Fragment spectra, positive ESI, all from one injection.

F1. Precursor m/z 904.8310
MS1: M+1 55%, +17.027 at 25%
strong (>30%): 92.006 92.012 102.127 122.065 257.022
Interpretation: Tentative composition C57H110NO6+. (p = 0.84). RT = 1842 s Collision energy 30.

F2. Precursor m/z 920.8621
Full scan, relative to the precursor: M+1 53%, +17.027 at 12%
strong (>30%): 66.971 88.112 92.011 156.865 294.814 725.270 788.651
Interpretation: Tentative composition C58H114NO6+. Much of the strong signal is not assigned to this ion. RT = 1843 s Collision energy 30.

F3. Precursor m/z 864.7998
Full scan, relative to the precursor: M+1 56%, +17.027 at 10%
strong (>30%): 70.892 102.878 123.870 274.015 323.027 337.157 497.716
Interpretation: Tentative composition C54H106NO6+. Much of the strong signal is not assigned to this ion. RT = 1839 s Collision energy 30.

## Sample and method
Source: Mus musculus
Acquired on: Thermo Q Exactive Orbitrap
Material: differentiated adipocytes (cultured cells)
Genotype: wild type
Treatment: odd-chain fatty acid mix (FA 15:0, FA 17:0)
Dose: 100 uM
Strain: 3T3-L1
Time: 96 h
Title: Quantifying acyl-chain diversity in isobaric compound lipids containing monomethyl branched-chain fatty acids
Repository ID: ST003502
